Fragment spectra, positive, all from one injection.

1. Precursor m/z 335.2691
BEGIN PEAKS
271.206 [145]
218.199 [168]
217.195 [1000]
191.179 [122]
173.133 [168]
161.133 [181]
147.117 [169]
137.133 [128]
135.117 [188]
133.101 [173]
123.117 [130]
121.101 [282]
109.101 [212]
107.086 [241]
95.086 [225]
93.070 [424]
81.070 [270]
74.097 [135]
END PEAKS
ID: Ranked ion formulas (unconfirmed): C20H35N2O2+ (92% of fragment height). Under C20H35N2O2+: assigned ions: 271.206 C19H27O+, 217.195 C16H25+, 191.179 C14H23+, 173.133 C13H17+, 161.133 C12H17+, 147.117 C11H15+, 137.133 C10H17+, 123.117 C9H15+, 109.101 C8H13+, 107.086 C8H11+, 95.086 C7H11+, 93.070 C7H9+, 81.070 C6H9+, 74.097 C4H12N+. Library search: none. RT 7.6 min.

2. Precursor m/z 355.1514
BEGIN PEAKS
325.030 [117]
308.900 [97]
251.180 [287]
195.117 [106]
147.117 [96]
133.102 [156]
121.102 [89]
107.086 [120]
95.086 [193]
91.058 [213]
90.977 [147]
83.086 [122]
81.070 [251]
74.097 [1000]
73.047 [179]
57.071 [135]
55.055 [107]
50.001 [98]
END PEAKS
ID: Tentative composition C19H24NaO5+. Another ion of the same compound would help confirm this. Much of the strong signal is not assigned to this ion. RT 7.7 min.

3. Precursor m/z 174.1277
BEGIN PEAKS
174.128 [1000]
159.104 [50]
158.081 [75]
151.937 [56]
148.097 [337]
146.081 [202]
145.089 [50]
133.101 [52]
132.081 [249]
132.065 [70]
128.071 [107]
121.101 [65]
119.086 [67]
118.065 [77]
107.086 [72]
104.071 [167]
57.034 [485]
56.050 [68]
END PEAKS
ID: Tentative composition C12H16N+. RT 7.7 min.

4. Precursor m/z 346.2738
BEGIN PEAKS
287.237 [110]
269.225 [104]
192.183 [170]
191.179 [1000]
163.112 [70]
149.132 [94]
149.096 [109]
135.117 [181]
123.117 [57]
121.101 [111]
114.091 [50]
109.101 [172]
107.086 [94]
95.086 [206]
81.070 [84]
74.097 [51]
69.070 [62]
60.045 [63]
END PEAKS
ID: Tentative composition C22H36NO2+. Confidence 0.79. RT 7.8 min.
Fragment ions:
- m/z 60.045 C2H6NO+
- m/z 69.070 C5H9+
- m/z 74.097 C4H12N+
- m/z 81.070 C6H9+
- m/z 95.086 C7H11+
- m/z 107.086 C8H11+
- m/z 109.101 C8H13+
- m/z 114.091 C6H12NO+
- m/z 123.117 C9H15+
- m/z 149.096 C10H13O+
- m/z 149.132 C11H17+
- m/z 163.112 C11H15O+
- m/z 191.179 C14H23+
- m/z 287.237 C20H31O+

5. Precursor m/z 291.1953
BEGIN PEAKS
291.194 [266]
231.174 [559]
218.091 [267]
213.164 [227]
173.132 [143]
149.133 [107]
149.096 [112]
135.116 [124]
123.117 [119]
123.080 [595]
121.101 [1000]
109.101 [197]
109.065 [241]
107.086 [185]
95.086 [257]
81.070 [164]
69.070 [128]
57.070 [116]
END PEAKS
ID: Ion C18H27O3+, likely [M+H]+ of C18H26O3; structure open. Confidence 0.89. RT 7.8 min.
Structure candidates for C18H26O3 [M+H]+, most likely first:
- COC(=O)C1(C)CCCC2(C)C3CCC(=O)C=C3CCC12: 0.28
- COC(=O)C1(C)CCCC2(C)C3=CC(=O)CCC3CCC12: 0.06
- C=C1CCC2C(C(=O)OC)CCCC2(C)C1C=CC(C)=O: 0.05
- none of these: 0.61
Fragment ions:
- m/z 57.070 C4H9+
- m/z 69.070 C5H9+
- m/z 81.070 C6H9+
- m/z 95.086 C7H11+
- m/z 107.086 C8H11+
- m/z 109.065 C7H9O+
- m/z 109.101 C8H13+
- m/z 123.080 C8H11O+
- m/z 123.117 C9H15+
- m/z 149.096 C10H13O+
- m/z 149.133 C11H17+
- m/z 173.132 C13H17+
- m/z 213.164 C16H21+
- m/z 231.174 C16H23O+
- m/z 291.194 C18H27O3+ (precursor)

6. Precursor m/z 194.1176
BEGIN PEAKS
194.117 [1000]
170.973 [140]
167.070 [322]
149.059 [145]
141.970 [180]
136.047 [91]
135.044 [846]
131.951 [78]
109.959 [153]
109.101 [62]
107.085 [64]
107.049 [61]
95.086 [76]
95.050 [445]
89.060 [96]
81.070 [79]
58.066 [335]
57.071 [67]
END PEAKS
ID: Ion C11H16NO2+, likely [M+H]+ of C11H15NO2; structure open. Confidence 0.80. RT 7.9 min.
Fragment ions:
- m/z 57.071 C4H9+
- m/z 58.066 C3H8N+
- m/z 81.070 C6H9+
- m/z 95.050 C6H7O+
- m/z 95.086 C7H11+
- m/z 107.049 C7H7O+
- m/z 107.085 C8H11+
- m/z 109.101 C8H13+
- m/z 135.044 C8H7O2+
- m/z 149.059 C9H9O2+
- m/z 194.117 C11H16NO2+ (precursor)

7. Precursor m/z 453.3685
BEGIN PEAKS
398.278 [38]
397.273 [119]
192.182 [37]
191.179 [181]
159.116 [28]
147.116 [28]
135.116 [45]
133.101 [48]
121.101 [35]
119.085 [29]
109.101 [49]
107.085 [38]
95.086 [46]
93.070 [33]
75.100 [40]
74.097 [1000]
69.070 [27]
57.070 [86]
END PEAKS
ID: Tentative composition C26H49N2O4+. Another ion of the same compound would help confirm this. Confidence 0.71. RT 7.7 min.
Fragment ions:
- m/z 57.070 C4H9+
- m/z 74.097 C4H12N+
- m/z 95.086 C7H11+
- m/z 109.101 C8H13+
- m/z 191.179 C14H23+

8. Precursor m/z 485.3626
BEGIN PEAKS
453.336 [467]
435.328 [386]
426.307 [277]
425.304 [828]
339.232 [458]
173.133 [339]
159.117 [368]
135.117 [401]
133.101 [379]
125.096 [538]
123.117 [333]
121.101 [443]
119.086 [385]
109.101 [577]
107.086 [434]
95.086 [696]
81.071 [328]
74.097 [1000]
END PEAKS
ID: Composition C31H49O4+; not identified further. Confidence 1.00. RT 7.7 min.
Fragment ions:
- m/z 81.071 C6H9+
- m/z 95.086 C7H11+
- m/z 107.086 C8H11+
- m/z 109.101 C8H13+
- m/z 119.086 C9H11+
- m/z 123.117 C9H15+
- m/z 125.096 C8H13O+
- m/z 159.117 C12H15+
- m/z 173.133 C13H17+
- m/z 339.232 C23H31O2+
- m/z 453.336 C30H45O3+

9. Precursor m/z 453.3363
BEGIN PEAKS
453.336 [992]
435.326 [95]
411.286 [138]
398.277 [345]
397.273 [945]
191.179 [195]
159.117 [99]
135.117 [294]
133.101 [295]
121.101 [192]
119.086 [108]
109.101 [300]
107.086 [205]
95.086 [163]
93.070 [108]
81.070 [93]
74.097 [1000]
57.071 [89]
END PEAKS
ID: Composition C30H45O3+; not identified further. Confidence 1.00. RT 7.7 min.
Structure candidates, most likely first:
- enoxolone, CC1(C(=O)O)CCC2(C)CCC3(C)C(=CC(=O)C4C5(C)CCC(O)C(C)(C)C5CCC43C)C2C1 as [M+H-H2O]+: 0.17
- Melliferone, CC1(C)CCC23CCC4(C)C5(C)CCC6C(C)(C)C(=O)CCC6(C)C5C=CC4(OC2=O)C3C1 as [M+H]+: 0.03
- none of these: 0.80
Fragment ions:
- m/z 57.071 C4H9+
- m/z 81.070 C6H9+
- m/z 93.070 C7H9+
- m/z 95.086 C7H11+
- m/z 107.086 C8H11+
- m/z 109.101 C8H13+
- m/z 119.086 C9H11+
- m/z 159.117 C12H15+
- m/z 191.179 C14H23+
- m/z 397.273 C26H37O3+
- m/z 435.326 C30H43O2+
- m/z 453.336 C30H45O3+ (precursor)

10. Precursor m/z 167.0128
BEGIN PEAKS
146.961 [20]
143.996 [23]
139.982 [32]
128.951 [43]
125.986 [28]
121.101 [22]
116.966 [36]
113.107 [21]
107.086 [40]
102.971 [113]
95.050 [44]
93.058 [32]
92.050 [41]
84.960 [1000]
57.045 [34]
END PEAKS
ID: Reads as inorganic or metal-containing ion. Confidence 0.80. RT 7.9 min.

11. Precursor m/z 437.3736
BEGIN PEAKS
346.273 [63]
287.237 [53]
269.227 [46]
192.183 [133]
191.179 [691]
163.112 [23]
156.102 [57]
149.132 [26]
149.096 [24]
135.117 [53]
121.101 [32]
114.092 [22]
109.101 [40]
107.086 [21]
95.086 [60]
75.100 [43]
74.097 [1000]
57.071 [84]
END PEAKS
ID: Tentative composition C26H49N2O3+. Another ion of the same compound would help confirm this. Confidence 0.88. RT 7.8 min.
Fragment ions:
- m/z 57.071 C4H9+
- m/z 74.097 C4H12N+
- m/z 95.086 C7H11+
- m/z 109.101 C8H13+
- m/z 156.102 C8H14NO2+
- m/z 191.179 C14H23+

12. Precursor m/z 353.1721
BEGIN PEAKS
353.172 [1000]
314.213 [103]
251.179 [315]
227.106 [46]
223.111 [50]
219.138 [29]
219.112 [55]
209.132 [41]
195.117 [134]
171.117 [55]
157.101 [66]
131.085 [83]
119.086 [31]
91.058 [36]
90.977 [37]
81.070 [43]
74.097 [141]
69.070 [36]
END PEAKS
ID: Tentative composition C20H26NaO4+. Confidence 0.61. RT 7.9 min.
Fragment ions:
- m/z 69.070 C5H9+
- m/z 81.070 C6H9+
- m/z 119.086 C9H11+
- m/z 131.085 C10H11+
- m/z 157.101 C12H13+
- m/z 171.117 C13H15+
- m/z 195.117 C15H15+
- m/z 209.132 C16H17+
- m/z 219.138 C14H19O2+
- m/z 223.111 C16H15O+
- m/z 251.179 C19H23+
- m/z 353.172 C20H26NaO4+ (precursor)

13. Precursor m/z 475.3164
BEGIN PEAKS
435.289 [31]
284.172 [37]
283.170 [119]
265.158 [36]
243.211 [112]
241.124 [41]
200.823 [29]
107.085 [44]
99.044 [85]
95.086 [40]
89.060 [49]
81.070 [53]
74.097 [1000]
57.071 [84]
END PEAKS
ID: Tentative composition C30H44NaO3+. Another ion of the same compound would help confirm this. Much of the strong signal is not assigned to this ion. RT 7.6 min.

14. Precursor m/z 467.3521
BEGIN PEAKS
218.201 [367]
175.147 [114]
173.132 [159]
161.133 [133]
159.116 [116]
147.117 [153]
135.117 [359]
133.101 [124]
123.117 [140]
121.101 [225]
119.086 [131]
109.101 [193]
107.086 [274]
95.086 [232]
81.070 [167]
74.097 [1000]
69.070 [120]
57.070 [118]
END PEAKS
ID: Tentative composition C31H47O3+. Confidence 0.57. RT 7.7 min.
Fragment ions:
- m/z 57.070 C4H9+
- m/z 69.070 C5H9+
- m/z 81.070 C6H9+
- m/z 95.086 C7H11+
- m/z 107.086 C8H11+
- m/z 109.101 C8H13+
- m/z 119.086 C9H11+
- m/z 123.117 C9H15+
- m/z 147.117 C11H15+
- m/z 159.116 C12H15+
- m/z 161.133 C12H17+
- m/z 173.132 C13H17+
- m/z 175.147 C13H19+

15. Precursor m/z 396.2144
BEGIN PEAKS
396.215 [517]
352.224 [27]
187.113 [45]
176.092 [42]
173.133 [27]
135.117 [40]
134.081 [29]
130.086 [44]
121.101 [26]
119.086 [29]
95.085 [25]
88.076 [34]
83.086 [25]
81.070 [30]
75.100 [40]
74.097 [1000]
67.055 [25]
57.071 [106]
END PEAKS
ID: Ion C22H31NNaO4+, likely [M+Na]+ of C22H31NO4; structure open. This scan alone may not settle the call. Confidence 0.77. RT 7.9 min.
Fragment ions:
- m/z 57.071 C4H9+
- m/z 74.097 C4H12N+
- m/z 130.086 C6H12NO2+
- m/z 176.092 C7H14NO4+
- m/z 396.215 C22H31NNaO4+ (precursor)

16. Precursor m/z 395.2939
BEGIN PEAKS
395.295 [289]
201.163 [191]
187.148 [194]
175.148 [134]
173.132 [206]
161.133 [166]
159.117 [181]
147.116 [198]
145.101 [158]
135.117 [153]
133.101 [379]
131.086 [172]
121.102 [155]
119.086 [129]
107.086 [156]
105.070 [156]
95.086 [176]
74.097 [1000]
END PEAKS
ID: Composition C27H39O2+; not identified further. Confidence 0.95. RT 7.7 min.
Fragment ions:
- m/z 95.086 C7H11+
- m/z 105.070 C8H9+
- m/z 107.086 C8H11+
- m/z 119.086 C9H11+
- m/z 131.086 C10H11+
- m/z 145.101 C11H13+
- m/z 147.116 C11H15+
- m/z 159.117 C12H15+
- m/z 161.133 C12H17+
- m/z 173.132 C13H17+
- m/z 175.148 C13H19+
- m/z 187.148 C14H19+
- m/z 201.163 C15H21+
- m/z 395.295 C27H39O2+ (precursor)

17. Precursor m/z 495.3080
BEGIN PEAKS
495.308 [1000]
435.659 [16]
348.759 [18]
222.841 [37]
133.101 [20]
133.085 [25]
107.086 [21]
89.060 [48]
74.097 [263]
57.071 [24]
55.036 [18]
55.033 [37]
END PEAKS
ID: Tentative composition C29H44NaO5+. Possibly formed in the source. RT 7.8 min.

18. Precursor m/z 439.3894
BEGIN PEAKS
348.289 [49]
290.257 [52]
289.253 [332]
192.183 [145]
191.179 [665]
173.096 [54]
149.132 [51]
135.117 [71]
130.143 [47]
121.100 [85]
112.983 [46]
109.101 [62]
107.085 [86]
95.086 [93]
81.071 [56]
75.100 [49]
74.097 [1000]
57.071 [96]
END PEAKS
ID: Fragments with one fitting formula: 149.132 C11H17+, 109.101 C8H13+, 107.085 C8H11+, 95.086 C7H11+. No formula scored well. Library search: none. RT 7.6 min.

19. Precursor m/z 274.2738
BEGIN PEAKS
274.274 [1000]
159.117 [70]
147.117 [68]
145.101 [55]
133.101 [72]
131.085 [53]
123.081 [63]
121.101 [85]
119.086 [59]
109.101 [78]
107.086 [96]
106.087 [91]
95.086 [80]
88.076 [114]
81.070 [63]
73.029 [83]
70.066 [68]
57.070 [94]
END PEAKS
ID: Tentative composition C16H36NO2+. Confidence 0.86. RT 7.9 min.
Structure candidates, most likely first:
- Palmitic acid, CCCCCCCCCCCCCCCC(=O)O as [M+NH4]+: 0.26
- Methyl pentadecanoate, CCCCCCCCCCCCCCC(=O)OC as [M+NH4]+: 0.18
- Lauryldiethanolamine, CCCCCCCCCCCCN(CCO)CCO as [M+H]+: 0.03
- none of these: 0.53
Fragment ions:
- m/z 57.070 C4H9+
- m/z 70.066 C4H8N+
- m/z 73.029 C3H5O2+
- m/z 81.070 C6H9+
- m/z 88.076 C4H10NO+
- m/z 95.086 C7H11+
- m/z 106.087 C4H12NO2+
- m/z 107.086 C8H11+
- m/z 109.101 C8H13+
- m/z 274.274 C16H36NO2+ (precursor)

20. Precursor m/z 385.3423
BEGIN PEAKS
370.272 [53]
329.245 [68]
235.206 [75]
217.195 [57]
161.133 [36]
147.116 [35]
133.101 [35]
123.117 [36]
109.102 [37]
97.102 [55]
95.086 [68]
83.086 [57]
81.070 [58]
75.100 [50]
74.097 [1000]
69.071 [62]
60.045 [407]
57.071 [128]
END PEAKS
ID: Tentative composition C22H45N2O3+. Another ion of the same compound would help confirm this. Confidence 0.65. RT 7.9 min.
Fragment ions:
- m/z 57.071 C4H9+
- m/z 60.045 C2H6NO+
- m/z 69.071 C5H9+
- m/z 74.097 C4H12N+
- m/z 81.070 C6H9+
- m/z 83.086 C6H11+
- m/z 95.086 C7H11+
- m/z 97.102 C7H13+

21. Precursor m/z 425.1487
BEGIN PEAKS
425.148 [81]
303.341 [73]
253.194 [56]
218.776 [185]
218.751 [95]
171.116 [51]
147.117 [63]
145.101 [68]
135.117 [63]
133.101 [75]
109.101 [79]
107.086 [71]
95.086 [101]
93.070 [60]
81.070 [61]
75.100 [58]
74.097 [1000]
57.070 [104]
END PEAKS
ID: Fragments with one fitting formula: 147.117 C11H15+, 145.101 C11H13+, 109.101 C8H13+, 107.086 C8H11+, 95.086 C7H11+, 93.070 C7H9+, 81.070 C6H9+, 74.097 C4H12N+. Ranked ion formulas (unconfirmed): C18H25N4O6S+ (51% of fragment height). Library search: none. RT 7.7 min.

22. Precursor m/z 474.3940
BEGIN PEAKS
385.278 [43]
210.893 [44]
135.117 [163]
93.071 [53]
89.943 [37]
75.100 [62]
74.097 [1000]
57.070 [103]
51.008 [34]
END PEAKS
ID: Tentative composition C30H52NO3+. Confidence 0.89. RT 7.7 min.
Structure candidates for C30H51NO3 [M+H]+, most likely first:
- CCN(CC)C(=O)CCCCCCC1CC2CC(=O)CCC2(C)C2CCC3(C)C(O)CCC3C12: 0.14
- none of these: 0.86
Fragment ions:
- m/z 57.070 C4H9+
- m/z 74.097 C4H12N+
- m/z 93.071 C7H9+

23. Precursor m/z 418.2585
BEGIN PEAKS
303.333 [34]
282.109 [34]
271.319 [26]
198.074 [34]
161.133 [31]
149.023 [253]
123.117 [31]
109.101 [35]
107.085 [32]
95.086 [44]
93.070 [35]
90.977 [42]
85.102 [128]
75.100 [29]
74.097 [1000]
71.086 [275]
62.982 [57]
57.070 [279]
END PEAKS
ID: Tentative composition C24H36NO5+. Confidence 0.53. RT 7.8 min.
Fragment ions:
- m/z 57.070 C4H9+
- m/z 71.086 C5H11+
- m/z 74.097 C4H12N+
- m/z 85.102 C6H13+
- m/z 95.086 C7H11+
- m/z 149.023 C8H5O3+

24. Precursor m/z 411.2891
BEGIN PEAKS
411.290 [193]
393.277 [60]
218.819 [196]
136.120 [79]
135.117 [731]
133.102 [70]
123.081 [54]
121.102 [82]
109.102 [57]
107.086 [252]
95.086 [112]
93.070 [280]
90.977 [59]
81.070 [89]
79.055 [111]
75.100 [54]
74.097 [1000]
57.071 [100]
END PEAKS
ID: Composition C27H39O3+; not identified further. Confidence 1.00. RT 7.7 min.
Fragment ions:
- m/z 57.071 C4H9+
- m/z 79.055 C6H7+
- m/z 81.070 C6H9+
- m/z 93.070 C7H9+
- m/z 95.086 C7H11+
- m/z 107.086 C8H11+
- m/z 109.102 C8H13+
- m/z 123.081 C8H11O+
- m/z 411.290 C27H39O3+ (precursor)

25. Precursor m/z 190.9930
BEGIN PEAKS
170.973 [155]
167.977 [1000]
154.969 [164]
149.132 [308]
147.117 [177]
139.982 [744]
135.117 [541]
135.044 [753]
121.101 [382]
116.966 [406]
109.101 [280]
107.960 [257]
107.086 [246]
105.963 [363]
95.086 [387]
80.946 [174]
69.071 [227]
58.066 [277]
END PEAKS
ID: Reads as inorganic or metal-containing ion. Confidence 0.80. RT 7.8 min.

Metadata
Source given for the study: environmental samples
Acquired on: Q Exactive HF
Preparation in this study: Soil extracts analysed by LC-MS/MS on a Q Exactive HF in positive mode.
Setting: forest
Method: positive mode LC-MS/MS, Q Exactive HF
Material: forest soil
Data set: Tuebingen Forest Soil Meta-Metabolome
